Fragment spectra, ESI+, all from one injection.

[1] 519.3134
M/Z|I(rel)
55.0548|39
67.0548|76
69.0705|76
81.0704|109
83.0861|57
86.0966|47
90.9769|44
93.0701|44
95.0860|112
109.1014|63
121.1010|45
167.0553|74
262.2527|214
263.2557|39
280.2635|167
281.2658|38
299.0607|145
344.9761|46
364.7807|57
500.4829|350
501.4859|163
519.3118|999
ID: Fragments with one fitting formula: 121.1010 C9H13+, 109.1014 C8H13+, 95.0860 C7H11+, 93.0701 C7H9+, 86.0966 C5H12N+, 83.0861 C6H11+, 81.0704 C6H9+, 69.0705 C5H9+, 67.0548 C5H7+, 55.0548 C4H7+. Formula: undetermined. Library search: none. RT = 65.5 min

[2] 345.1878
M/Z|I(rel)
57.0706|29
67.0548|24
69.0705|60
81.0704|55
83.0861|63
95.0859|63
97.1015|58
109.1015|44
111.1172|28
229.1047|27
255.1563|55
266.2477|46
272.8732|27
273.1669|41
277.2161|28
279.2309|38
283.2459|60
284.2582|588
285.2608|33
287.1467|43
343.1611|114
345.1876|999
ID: Fragments with one fitting formula: 109.1015 C8H13+, 97.1015 C7H13+, 95.0859 C7H11+, 83.0861 C6H11+, 81.0704 C6H9+, 69.0705 C5H9+. Formula: undetermined. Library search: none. RT = 65.7 min

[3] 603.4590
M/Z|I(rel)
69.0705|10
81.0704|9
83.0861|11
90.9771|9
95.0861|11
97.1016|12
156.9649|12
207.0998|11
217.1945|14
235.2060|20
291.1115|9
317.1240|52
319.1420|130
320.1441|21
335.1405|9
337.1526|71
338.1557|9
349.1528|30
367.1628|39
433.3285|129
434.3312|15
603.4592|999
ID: Tentative composition C35H64NaO6+. The call may need more than this one scan. RT = 65.7 min

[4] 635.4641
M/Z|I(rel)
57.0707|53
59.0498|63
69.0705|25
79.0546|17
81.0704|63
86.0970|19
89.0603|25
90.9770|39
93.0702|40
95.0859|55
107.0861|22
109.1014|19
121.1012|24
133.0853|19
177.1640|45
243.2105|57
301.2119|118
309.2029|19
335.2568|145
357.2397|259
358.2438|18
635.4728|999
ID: Fragments with one fitting formula: 121.1012 C9H13+, 109.1014 C8H13+, 107.0861 C8H11+, 95.0859 C7H11+, 93.0702 C7H9+, 89.0603 C4H9O2+, 86.0970 C5H12N+, 81.0704 C6H9+, 79.0546 C6H7+, 69.0705 C5H9+, 59.0498 C3H7O+, 57.0707 C4H9+. Formula: undetermined. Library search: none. RT = 65.8 min

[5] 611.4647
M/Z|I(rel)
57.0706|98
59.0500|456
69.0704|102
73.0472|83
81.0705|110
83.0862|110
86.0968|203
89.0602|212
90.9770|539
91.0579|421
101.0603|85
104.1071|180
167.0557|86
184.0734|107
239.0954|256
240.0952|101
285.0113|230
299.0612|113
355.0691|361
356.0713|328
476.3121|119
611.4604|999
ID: Fragments with one fitting formula: 104.1071 C5H14NO+, 101.0603 C5H9O2+, 89.0602 C4H9O2+, 86.0968 C5H12N+, 83.0862 C6H11+, 81.0705 C6H9+, 69.0704 C5H9+, 57.0706 C4H9+. Often a marker: 104.1071 (choline), 89.0602 (polyethylene glycol unit); isomers are possible. Formula: undetermined. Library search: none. RT = 65.8 min

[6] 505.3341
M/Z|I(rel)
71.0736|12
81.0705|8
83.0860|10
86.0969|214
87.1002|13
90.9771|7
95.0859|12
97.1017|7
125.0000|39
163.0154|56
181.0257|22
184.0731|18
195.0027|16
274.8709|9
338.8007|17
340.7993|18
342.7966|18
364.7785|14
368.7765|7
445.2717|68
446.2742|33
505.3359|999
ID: Fragments with one fitting formula: 95.0859 C7H11+, 86.0969 C5H12N+. Formula: undetermined. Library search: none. RT = 65.8 min

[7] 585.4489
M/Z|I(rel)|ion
55.0549|18|
57.0705|82|C4H9+
59.0499|142|C3H7O+
66.9885|83|
66.9925|31|
69.0705|21|C5H9+
71.0860|26|C5H11+
81.0706|23|C6H9+
85.1016|30|C6H13+
86.0968|29|
87.0444|30|C4H7O2+
89.0601|76|
90.9771|78|
101.0601|32|C5H9O2+
104.1073|22|
133.0857|22|
184.0742|18|
276.9865|32|
529.3860|74|C31H54NaO5+ (C4H8 lost)
541.4592|486|C34H62NaO3+ (CO2 lost)
542.4620|86|
585.4522|999|C35H62NaO5+ (precursor)
ID: Tentative composition C35H62NaO5+. RT = 65.8 min

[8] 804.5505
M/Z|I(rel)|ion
59.0500|34|
67.0550|40|C5H7+
69.0704|31|
81.0704|50|C6H9+
83.0860|44|C6H11+
86.0969|493|C5H12N+
93.0703|39|
95.0859|50|C7H11+
97.1013|30|
109.1014|30|
121.1013|48|C9H13+
146.9816|999|C2H5NaO4P+
184.0730|44|
311.2578|30|
339.2897|76|C21H39O3+
463.2214|29|
476.3115|46|C22H48NNaO6P+
504.3421|35|
599.5035|123|
621.4846|808|
622.4879|169|
745.4711|31|
ID: Tentatively the lipid PC 36:4 (C44H80NO8P, [M+Na]+). RT = 66.0 min

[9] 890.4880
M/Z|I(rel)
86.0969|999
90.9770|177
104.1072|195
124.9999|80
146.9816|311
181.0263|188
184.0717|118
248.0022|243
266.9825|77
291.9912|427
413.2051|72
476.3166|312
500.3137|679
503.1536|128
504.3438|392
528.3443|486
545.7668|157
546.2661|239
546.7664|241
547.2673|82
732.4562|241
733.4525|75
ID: Fragments with one fitting formula: 104.1072 C5H14NO+, 86.0969 C5H12N+. Often a marker: 104.1072 (choline); isomers are possible. Formula: undetermined. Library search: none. RT = 66.0 min

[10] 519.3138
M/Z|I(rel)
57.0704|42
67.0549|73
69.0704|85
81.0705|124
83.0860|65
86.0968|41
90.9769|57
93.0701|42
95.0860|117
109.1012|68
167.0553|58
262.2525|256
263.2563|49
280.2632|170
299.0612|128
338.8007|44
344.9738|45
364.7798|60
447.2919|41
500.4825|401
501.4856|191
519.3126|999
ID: Fragments with one fitting formula: 109.1012 C8H13+, 95.0860 C7H11+, 93.0701 C7H9+, 86.0968 C5H12N+, 83.0860 C6H11+, 81.0705 C6H9+, 69.0704 C5H9+, 67.0549 C5H7+, 57.0704 C4H9+. Formula: undetermined. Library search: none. RT = 66.0 min

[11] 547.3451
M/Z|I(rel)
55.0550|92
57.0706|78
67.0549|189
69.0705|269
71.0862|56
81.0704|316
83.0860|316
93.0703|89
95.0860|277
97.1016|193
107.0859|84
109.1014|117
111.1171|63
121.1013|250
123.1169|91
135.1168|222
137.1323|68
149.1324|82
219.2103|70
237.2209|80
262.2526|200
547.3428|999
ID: Fragments with one fitting formula: 149.1324 C11H17+, 137.1323 C10H17+, 135.1168 C10H15+, 123.1169 C9H15+, 121.1013 C9H13+, 111.1171 C8H15+, 109.1014 C8H13+, 107.0859 C8H11+, 97.1016 C7H13+, 95.0860 C7H11+, 93.0703 C7H9+, 83.0860 C6H11+, 81.0704 C6H9+, 71.0862 C5H11+, 69.0705 C5H9+, 67.0549 C5H7+, 57.0706 C4H9+, 55.0550 C4H7+. Formula: undetermined. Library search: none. RT = 66.1 min

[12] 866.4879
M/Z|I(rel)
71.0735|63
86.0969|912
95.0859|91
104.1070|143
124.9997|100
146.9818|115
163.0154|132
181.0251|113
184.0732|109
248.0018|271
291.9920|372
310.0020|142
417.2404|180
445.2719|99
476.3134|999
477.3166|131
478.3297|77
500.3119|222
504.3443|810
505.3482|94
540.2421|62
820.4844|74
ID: Fragments with one fitting formula: 104.1070 C5H14NO+, 95.0859 C7H11+, 86.0969 C5H12N+. Formula: undetermined. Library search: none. RT = 66.1 min

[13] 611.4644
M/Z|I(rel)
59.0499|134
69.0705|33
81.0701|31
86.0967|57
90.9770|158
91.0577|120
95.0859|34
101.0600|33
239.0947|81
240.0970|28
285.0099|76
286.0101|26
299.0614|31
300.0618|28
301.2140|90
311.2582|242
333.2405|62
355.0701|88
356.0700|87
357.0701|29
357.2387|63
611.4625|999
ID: Fragments with one fitting formula: 101.0600 C5H9O2+, 95.0859 C7H11+, 86.0967 C5H12N+, 81.0701 C6H9+, 69.0705 C5H9+, 59.0499 C3H7O+. Formula: undetermined. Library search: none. RT = 66.1 min

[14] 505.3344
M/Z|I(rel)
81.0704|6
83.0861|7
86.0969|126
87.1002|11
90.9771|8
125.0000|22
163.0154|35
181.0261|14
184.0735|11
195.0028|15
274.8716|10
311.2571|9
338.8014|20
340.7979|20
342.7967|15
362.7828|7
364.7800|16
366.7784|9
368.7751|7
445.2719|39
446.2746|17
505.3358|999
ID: Fragments with one fitting formula: 86.0969 C5H12N+, 83.0861 C6H11+, 81.0704 C6H9+. Formula: undetermined. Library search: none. RT = 66.2 min

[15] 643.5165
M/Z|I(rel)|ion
59.0499|73|C3H7O+
67.0549|69|C5H7+
69.0705|43|C5H9+
81.0704|89|C6H9+
83.0859|50|C6H11+
90.9772|39|
95.0860|115|C7H11+
97.1015|27|
109.1017|38|
121.1013|37|
126.0315|36|
133.1010|25|
245.2259|42|
256.2639|50|C16H34NO+
262.2527|547|C18H32N+
263.2570|34|
280.2633|227|C18H34NO+
333.1512|52|
500.4826|999|C34H62NO+ (C2H10NO4P lost)
501.4853|174|
518.4930|240|C34H64NO2+ (C2H8NO3P lost)
519.4952|36|
ID: Tentatively CCCCCCCCCC=CCCC=CC(O)C(COP(=O)(O)CCN)NC(=O)CCCCCCCCCCCCCCC or a related isomer (C36H71N2O5P, [M+H]+). Likely class: Sphingolipids. RT = 66.2 min.
Structure candidates for C36H71N2O5P [M+H]+, most likely first: CCCCCCCCCC=CCCC=CC(O)C(COP(=O)(O)CCN)NC(=O)CCCCCCCCCCCCCCC, p=0.28; other, p=0.72

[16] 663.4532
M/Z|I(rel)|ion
57.0707|58|C4H9+ (*C(C)(C)C)
69.0705|24|
71.0862|24|
81.0704|30|
83.0861|21|
85.1018|14|
95.0859|36|
97.1017|19|
109.1015|21|
123.1171|16|
136.0619|15|
211.2057|20|
383.1404|29|
439.2032|270|C26H32O4P+
440.2062|23|
495.2660|999|C30H40O4P+ (C12H24 lost)
496.2692|117|
521.4561|82|
522.4598|53|
551.3287|274|C34H48O4P+ (C8H16 lost)
552.3316|31|
607.3912|31|
ID: Likely Tris(2,4-di-tert-butylphenyl)phosphate, CC(C)(C)c1ccc(OP(=O)(Oc2ccc(C(C)(C)C)cc2C(C)(C)C)Oc2ccc(C(C)(C)C)cc2C(C)(C)C)c(C(C)(C)C)c1 (C42H63O4P, [M+H]+). Likely class: Organic phosphoric acids and derivatives. RT = 66.4 min.
Structure candidates for C42H63O4P [M+H]+, most likely first: Tris(2,4-di-tert-butylphenyl)phosphate, CC(C)(C)c1ccc(OP(=O)(Oc2ccc(C(C)(C)C)cc2C(C)(C)C)Oc2ccc(C(C)(C)C)cc2C(C)(C)C)c(C(C)(C)C)c1, p=0.80; other, p=0.20

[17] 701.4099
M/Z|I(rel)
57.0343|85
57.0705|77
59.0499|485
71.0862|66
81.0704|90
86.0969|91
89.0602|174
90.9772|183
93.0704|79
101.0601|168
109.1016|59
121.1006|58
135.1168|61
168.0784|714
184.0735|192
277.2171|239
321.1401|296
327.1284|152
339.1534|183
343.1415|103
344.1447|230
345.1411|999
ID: Tentative composition C42H63KO4P+. This ion alone may not settle the call. RT = 66.4 min

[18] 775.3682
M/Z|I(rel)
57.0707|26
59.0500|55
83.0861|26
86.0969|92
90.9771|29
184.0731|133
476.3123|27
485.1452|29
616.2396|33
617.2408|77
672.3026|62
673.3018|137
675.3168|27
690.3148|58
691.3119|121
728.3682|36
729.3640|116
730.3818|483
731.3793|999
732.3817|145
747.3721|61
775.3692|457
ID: Mass differences fit CO2 to 731.3793, CH2O2 to 729.3640. Fragments with one fitting formula: 86.0969 C5H12N+, 59.0500 C3H7O+. Formula: undetermined. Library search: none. RT = 66.5 min

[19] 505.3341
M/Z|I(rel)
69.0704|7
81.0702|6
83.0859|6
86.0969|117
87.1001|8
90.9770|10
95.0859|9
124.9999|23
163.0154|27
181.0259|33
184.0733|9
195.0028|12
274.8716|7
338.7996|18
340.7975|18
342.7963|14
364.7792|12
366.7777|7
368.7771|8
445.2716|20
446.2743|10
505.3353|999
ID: Fragments with one fitting formula: 95.0859 C7H11+, 86.0969 C5H12N+, 83.0859 C6H11+, 81.0702 C6H9+, 69.0704 C5H9+. Formula: undetermined. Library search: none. RT = 66.6 min

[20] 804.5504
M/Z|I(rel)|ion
57.0705|38|
59.0498|42|C3H7O+
67.0548|42|C5H7+
71.0734|34|
81.0704|50|C6H9+
86.0970|504|C5H12N+
90.9770|36|
93.0703|52|C7H9+
95.0863|65|C7H11+
97.1016|34|
104.1074|30|
109.1015|38|
121.1015|57|C9H13+
146.9817|999|C2H5NaO4P+
184.0731|130|
317.1443|41|
339.2886|90|C19H40NaO3+
341.1456|129|
463.2195|43|
599.5033|94|
621.4849|730|
622.4891|173|
ID: Tentatively the lipid PC 36:4 (C44H80NO8P, [M+Na]+). RT = 66.6 min

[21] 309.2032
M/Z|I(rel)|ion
57.0341|29|C3H5O+
57.0706|5|
59.0499|381|C3H7O+
67.0071|10|
67.0110|27|
90.9770|5|
101.0599|9|
107.0493|7|
111.0419|46|C4H8NaO2+ (C12H22O2 lost)
111.1169|23|C8H15+ (C8H15NaO4 lost)
117.0913|54|C6H13O2+ (C10H17NaO2 lost)
158.9631|5|
181.0859|24|
221.1512|55|C12H22NaO2+ (C4H8O2 lost)
232.8354|6|
260.8752|8|
280.8484|10|
294.8350|41|
309.2034|999|C16H30NaO4+ (precursor)
ID: Tentatively 2,2,4-Trimethyl-1,3-pentadienol diisobutyrate, CC(C)C(=O)OCC(C)(C)C(OC(=O)C(C)C)C(C)C or a related isomer (C16H30O4, [M+Na]+). RT = 66.6 min.
Structure candidates for C16H30O4 [M+Na]+, most likely first: 2,2,4-Trimethyl-1,3-pentadienol diisobutyrate, CC(C)C(=O)OCC(C)(C)C(OC(=O)C(C)C)C(C)C, p=0.30; other, p=0.70

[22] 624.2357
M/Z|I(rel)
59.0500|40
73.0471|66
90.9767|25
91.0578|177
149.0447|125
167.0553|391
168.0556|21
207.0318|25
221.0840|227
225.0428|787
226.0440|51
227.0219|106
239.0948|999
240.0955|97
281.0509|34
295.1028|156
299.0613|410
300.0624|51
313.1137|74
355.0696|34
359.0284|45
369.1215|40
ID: Likely siloxane background ion. RT = 66.6 min

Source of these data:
Organism or sample type: Bathymodiolus azoricus
Instrument: Q Exactive
Preparation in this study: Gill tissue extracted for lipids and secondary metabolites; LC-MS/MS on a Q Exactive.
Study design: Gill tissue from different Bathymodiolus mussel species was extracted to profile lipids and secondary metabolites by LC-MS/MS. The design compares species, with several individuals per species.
Material: gill tissue
Data set: Bathymodiolus comp
